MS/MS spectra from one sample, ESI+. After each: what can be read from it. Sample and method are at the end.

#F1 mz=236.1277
53.0395 (3), 58.9963 (11), 59.0351 (9), 61.0126 (3), 65.0436 (15), 73.0331 (6), 77.0364 (6), 80.0536 (18), 81.0333 (17, C5H5O+), 91.0536 (100, C7H7+), 118.0614 (12), 118.0814 (4), 120.0471 (16), 120.0826 (24), 123.0194 (12), 131.0810 (8), 131.9007 (13), 134.0979 (4, C9H12N+), 136.0735 (17), 148.0733 (29), 190.0862 (99, C11H12NO2+), 236.1238 (17)
Call: Ion C13H18NO3+, likely [M+H]+ of C13H17NO3; structure open. Retention time: 15.7 min.

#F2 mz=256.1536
51.0252 (8), 55.0545 (13, C4H7+), 56.9669 (17), 73.0633 (5), 73.0733 (11), 77.0396 (41, C6H5+), 79.0543 (17, C6H7+), 103.0517 (42), 103.0576 (17), 107.0510 (3), 115.0556 (13, C9H7+), 121.0658 (100, C8H9O+), 127.0520 (6), 140.9142 (13), 154.0710 (17), 182.0761 (47), 182.1024 (6), 185.0544 (4), 186.0463 (11)
Call: Ion formula probably C13H22NO4+. Retention time: 15.7 min.

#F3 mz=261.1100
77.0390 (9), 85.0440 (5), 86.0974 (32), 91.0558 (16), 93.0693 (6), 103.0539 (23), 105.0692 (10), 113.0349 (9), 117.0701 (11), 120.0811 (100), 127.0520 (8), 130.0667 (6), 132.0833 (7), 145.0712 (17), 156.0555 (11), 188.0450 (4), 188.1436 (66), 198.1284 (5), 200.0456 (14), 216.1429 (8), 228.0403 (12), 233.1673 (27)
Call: Small ions: 156.0555 C9H6N3+, 120.0811 C8H10N+, 117.0701 C9H9+, 103.0539 C8H7+, 86.0974 C5H12N+, 77.0390 C6H5+. Possible markers: 120.0811 (phenylalanine immonium), 86.0974 (leucine or isoleucine immonium). Retention time: 15.7 min.

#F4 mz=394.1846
77.0382 (3), 86.0971 (4), 94.0444 (4), 122.0360 (3), 137.0592 (100, C8H9O2+), 138.0945 (6), 140.1056 (10), 151.0381 (3), 152.1092 (4), 154.1204 (5), 162.1059 (2), 163.0785 (3), 175.0668 (3), 178.1124 (3), 207.1115 (4), 223.1743 (3), 247.1001 (4), 251.1810 (4), 279.1671 (2), 281.1525 (6, C19H21O2+), 348.1262 (3), 376.1249 (5)
Call: Ion formula probably C20H28NO7+. Retention time: 15.7 min.

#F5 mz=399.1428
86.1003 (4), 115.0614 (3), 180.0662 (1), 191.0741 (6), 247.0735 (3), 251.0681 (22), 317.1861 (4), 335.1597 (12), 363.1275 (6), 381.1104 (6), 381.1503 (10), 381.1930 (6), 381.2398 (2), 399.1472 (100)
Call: Ion formula probably C22H23O7+. Another ion of the same compound would help confirm this. Retention time: 15.8 min.

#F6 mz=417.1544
97.0612 (2), 145.0609 (3), 153.0535 (11), 173.0643 (2), 181.0501 (100, C9H9O4+), 191.0712 (2), 217.0845 (4), 219.0880 (2), 231.0670 (3), 245.0806 (7, C14H13O4+), 263.0781 (6, C10H15O8+), 307.1280 (5), 338.1362 (3), 399.1339 (15), 399.1556 (9), 400.1599 (2), 417.1501 (28)
Call: Ion C22H25O8+, likely [M+H]+ of C22H24O8; structure open. Retention time: 15.8 min.

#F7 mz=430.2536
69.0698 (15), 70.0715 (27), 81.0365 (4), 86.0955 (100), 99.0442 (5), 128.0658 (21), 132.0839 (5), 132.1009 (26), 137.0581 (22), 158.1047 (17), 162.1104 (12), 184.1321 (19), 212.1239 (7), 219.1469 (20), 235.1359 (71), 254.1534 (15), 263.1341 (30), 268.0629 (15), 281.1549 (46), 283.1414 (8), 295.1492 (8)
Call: Small ions: 86.0955 C5H12N+, 69.0698 C5H9+. Possible markers: 86.0955 (leucine or isoleucine immonium). Retention time: 15.8 min.

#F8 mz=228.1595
55.0568 (11), 69.0352 (10), 79.0548 (2), 86.0609 (30, C4H8NO+), 98.0617 (3), 110.0922 (4), 110.1016 (29), 114.0519 (3), 128.0649 (5), 138.0903 (30), 153.0531 (7), 156.1025 (100, C8H14NO2+), 169.9685 (9), 182.0993 (22), 197.9576 (7), 197.9668 (8), 197.9728 (10), 212.1156 (6), 212.9919 (12), 228.1585 (16, precursor)
Call: Ion C12H22NO3+, likely [M+H]+ of C12H21NO3; structure open. Retention time: 15.8 min.

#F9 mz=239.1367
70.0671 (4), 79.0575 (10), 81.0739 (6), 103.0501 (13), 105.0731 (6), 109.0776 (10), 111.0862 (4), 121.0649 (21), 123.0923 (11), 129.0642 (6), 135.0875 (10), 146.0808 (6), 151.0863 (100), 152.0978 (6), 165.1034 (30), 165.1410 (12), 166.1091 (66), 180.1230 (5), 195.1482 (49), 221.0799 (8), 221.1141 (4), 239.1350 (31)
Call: Losses from the precursor: CO2 to 195.1482. Small ions: 146.0808 C6H12NO3+, 103.0501 C3H7N2O2+. Ranked ion formulas (unconfirmed): C10H20N2NaO3+, score 0.08. Retention time: 15.8 min.

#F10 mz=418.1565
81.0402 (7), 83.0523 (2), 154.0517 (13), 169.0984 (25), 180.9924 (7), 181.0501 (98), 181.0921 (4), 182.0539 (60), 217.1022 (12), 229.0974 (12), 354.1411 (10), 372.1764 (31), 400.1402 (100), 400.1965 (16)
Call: Ion formula probably C22H25O8+. What was isolated is the M+1 isotope of that ion. Retention time: 15.8 min.

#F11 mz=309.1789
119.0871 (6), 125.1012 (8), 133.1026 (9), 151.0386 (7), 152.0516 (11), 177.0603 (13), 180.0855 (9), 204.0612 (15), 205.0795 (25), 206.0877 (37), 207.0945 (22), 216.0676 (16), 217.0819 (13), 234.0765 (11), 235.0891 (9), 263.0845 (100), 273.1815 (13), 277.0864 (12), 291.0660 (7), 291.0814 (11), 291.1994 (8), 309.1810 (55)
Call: Not annotated. Retention time: 15.8 min.

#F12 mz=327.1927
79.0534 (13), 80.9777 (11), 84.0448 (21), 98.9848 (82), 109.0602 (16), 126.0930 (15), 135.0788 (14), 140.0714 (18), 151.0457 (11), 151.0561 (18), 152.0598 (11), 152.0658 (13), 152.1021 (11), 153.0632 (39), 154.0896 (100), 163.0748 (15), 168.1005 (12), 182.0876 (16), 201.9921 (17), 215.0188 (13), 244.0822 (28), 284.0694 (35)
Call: Small ions: 140.0714 C7H10NO2+, 84.0448 C4H6NO+. Possible markers: 84.0448 (glutamate or glutamine fragment). Retention time: 15.8 min.

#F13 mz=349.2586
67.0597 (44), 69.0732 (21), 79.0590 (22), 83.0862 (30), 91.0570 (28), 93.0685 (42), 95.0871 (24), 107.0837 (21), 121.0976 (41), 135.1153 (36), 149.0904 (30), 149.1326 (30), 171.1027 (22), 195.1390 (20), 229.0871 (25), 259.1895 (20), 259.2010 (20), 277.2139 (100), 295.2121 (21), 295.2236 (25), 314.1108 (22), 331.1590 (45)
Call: Ion formula probably C18H37O6+. Retention time: 15.8 min.

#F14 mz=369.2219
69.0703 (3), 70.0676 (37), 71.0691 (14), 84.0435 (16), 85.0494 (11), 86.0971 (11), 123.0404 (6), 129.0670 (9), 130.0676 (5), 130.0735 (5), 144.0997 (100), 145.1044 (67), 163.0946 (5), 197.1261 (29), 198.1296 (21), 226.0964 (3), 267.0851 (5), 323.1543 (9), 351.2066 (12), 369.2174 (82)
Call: Ion formula probably C18H30N3O5+. What was isolated is the M+1 isotope of that ion. Retention time: 15.8 min.

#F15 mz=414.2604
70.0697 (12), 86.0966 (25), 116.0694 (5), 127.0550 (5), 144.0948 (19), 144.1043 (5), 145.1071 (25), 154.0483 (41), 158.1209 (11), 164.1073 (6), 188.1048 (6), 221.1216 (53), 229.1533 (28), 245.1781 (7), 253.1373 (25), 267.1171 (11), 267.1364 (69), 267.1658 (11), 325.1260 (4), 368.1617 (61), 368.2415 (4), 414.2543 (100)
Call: Small ions: 127.0550 C10H7+, 86.0966 C5H12N+. Possible markers: 86.0966 (leucine or isoleucine immonium). Retention time: 15.8 min.

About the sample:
Source given for the study: vinegar
Instrument: Agilent 5977B,  TripleTOF5600
Sample metadata: material: commercial vinegar
Dataset: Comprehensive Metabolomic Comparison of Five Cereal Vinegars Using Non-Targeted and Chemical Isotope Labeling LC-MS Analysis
